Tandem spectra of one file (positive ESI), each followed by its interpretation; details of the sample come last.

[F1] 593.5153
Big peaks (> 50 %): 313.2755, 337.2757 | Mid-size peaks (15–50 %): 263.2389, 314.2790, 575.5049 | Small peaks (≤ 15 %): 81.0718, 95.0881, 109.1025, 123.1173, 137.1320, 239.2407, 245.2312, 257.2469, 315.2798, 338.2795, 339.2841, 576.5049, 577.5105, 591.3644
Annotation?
Tentative composition C37H69O5+. tR 11.1 min.
Annotated peaks: 109.1025: C8H13+; 123.1173: C9H15+; 263.2389: C18H31O+; 313.2755: C19H37O3+; 337.2757: C21H37O3+; 575.5049: C37H67O4+ (H2O lost)

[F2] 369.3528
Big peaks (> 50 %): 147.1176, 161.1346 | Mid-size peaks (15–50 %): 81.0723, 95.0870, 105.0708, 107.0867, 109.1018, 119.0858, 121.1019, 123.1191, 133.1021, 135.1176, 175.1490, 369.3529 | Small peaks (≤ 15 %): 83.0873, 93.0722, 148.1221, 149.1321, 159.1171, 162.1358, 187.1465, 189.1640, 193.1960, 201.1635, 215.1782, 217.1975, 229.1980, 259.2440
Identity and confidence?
[M+H-H2O]+ of C27H46O; best candidate, uncertain: Cholesterol, CC(C)CCCC(C)C1CCC2C3CC=C4CC(O)CCC4(C)C3CCC12C. Class: Steroids and steroid derivatives. tR 11.0 min.
Candidates for C27H46O [M+H-H2O]+, with the chance of each: 0.59 Cholesterol, CC(C)CCCC(C)C1CCC2C3CC=C4CC(O)CCC4(C)C3CCC12C; 0.41 not listed
Annotated peaks: 95.0870: C7H11+; 105.0708: C8H9+; 107.0867: C8H11+; 109.1018: C8H13+; 119.0858: C9H11+; 121.1019: C9H13+; 133.1021: C10H13+; 135.1176: C10H15+; 147.1176: C11H15+; 159.1171: C12H15+; 161.1346: C12H17+; 175.1490: C13H19+; 193.1960: C14H25+; 217.1975: C16H25+; 229.1980: C17H25+; 259.2440: C19H31+; 369.3529: C27H45+ (precursor)

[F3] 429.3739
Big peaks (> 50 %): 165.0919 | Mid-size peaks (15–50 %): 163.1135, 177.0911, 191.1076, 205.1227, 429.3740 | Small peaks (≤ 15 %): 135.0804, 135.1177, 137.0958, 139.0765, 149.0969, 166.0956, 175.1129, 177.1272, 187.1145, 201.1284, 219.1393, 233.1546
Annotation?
Likely formula C29H48O2 ([M+H]+, ion C29H49O2+). Class: Prenol lipids. tR 10.5 min.
Candidates for C29H48O2 [M+H]+, with the chance of each: 0.30 C=C(C)CCCC(C)CCCC(C)CCCC1(C)CCc2c(C)c(O)c(C)c(C)c2O1; 0.03 C=C(C)C(CCC(C)CCCC(C)C)CCC1(C)CCc2c(C)c(O)c(C)c(C)c2O1; 0.67 not listed
Annotated peaks: 149.0969: C10H13O+; 163.1135: C11H15O+; 165.0919: C10H13O2+; 175.1129: C12H15O+; 191.1076: C12H15O2+; 201.1284: C14H17O+; 205.1227: C13H17O2+; 219.1393: C14H19O2+; 233.1546: C15H21O2+; 429.3740: C29H49O2+ (precursor)

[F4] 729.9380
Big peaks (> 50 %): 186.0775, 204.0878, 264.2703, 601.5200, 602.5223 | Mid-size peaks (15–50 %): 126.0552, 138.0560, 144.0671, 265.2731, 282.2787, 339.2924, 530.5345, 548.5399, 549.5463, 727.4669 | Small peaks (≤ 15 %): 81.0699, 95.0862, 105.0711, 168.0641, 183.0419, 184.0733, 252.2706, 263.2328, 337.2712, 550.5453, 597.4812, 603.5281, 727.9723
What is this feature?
Fragments with one fitting formula: 144.0671 C6H10NO3+, 138.0560 C7H8NO2+, 105.0711 C8H9+, 95.0862 C7H11+, 81.0699 C6H9+. Formula: undetermined. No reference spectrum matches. tR 10.0 min.

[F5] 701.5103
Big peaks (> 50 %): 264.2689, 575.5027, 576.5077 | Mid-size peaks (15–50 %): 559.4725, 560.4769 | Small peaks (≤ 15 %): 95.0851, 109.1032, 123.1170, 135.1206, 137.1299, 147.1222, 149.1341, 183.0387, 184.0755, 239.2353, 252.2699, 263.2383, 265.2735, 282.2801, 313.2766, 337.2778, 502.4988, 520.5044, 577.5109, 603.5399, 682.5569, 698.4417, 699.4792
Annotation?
Fragments with one fitting formula: 149.1341 C11H17+, 123.1170 C9H15+. Formula: undetermined. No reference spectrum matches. tR 10.5 min.

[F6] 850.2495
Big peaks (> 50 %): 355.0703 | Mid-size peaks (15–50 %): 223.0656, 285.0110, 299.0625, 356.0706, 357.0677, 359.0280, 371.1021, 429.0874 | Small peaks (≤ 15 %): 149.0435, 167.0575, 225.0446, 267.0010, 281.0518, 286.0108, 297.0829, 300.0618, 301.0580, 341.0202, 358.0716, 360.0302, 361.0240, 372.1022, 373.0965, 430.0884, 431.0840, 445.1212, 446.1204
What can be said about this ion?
Reads as siloxane background ion. tR 10.9 min.

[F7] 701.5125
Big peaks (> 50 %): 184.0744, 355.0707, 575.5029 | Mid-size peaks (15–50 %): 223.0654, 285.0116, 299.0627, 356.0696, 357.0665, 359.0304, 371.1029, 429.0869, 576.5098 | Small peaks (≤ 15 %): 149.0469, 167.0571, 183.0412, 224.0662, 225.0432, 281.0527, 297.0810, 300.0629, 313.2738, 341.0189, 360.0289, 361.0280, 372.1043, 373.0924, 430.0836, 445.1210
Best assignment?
Reads as siloxane background ion. tR 10.0 min.

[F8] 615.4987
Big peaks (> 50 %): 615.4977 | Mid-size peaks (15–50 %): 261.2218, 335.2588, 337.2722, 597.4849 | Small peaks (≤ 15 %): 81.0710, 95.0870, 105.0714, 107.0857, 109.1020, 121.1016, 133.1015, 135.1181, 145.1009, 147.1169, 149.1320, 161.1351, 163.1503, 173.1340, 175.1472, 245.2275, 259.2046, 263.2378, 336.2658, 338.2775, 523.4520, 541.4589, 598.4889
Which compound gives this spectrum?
Fragments with one fitting formula: 173.1340 C13H17+, 135.1181 C10H15+, 133.1015 C10H13+, 121.1016 C9H13+, 109.1020 C8H13+, 107.0857 C8H11+, 105.0714 C8H9+, 95.0870 C7H11+, 81.0710 C6H9+. Formula candidates: C34H67N2O7+ (73% of fragment height). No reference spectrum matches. tR 10.4 min.

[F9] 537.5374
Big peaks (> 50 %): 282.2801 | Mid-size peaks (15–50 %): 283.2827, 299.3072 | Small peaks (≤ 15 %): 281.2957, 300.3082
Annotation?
[M+H]+ of C34H68N2O2; a weak lead is N-[2-(hexadecanoylamino)ethyl]hexadecanamide, CCCCCCCCCCCCCCCC(=O)NCCNC(=O)CCCCCCCCCCCCCCC or something close to it. Class: Fatty Acyls. tR 12.0 min.
Candidates for C34H68N2O2 [M+H]+, with the chance of each: 0.68 N-[2-(hexadecanoylamino)ethyl]hexadecanamide, CCCCCCCCCCCCCCCC(=O)NCCNC(=O)CCCCCCCCCCCCCCC; 0.32 not listed
Annotated peaks: 281.2957: C18H37N2+; 282.2801: C18H36NO+; 299.3072: C18H39N2O+

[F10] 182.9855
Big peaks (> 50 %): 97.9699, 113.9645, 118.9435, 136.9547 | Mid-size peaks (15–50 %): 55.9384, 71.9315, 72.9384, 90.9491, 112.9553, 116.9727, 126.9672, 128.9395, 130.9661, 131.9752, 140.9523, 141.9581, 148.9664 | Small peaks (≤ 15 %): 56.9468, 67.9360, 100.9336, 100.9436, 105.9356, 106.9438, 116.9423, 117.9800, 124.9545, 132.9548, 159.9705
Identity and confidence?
Reads as inorganic or metal-containing ion. tR 13.3 min.

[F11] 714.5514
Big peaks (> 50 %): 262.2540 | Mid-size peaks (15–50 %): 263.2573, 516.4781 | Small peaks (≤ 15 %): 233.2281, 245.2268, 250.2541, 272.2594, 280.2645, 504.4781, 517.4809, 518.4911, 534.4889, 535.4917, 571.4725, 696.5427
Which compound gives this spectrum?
A weak lead: HexCer 34:2;O3, C40H75NO9, [M+H]+. tR 10.0 min.
Annotated peaks: 250.2541: C17H32N+; 262.2540: C18H32N+; 272.2594: C16H34NO2+; 280.2645: C18H34NO+; 696.5427: C40H74NO8+ (H2O lost)

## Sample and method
Source given for the study: food metagenome
Instrument: maXis
Preparation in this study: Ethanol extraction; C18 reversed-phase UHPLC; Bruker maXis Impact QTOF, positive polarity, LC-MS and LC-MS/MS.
Run details: extract: ethanol; method: C18 RP-UHPLC, maXis Impact, positive mode; setting: New York food; material: food
Study: UrbanizationGradient Foods
MassIVE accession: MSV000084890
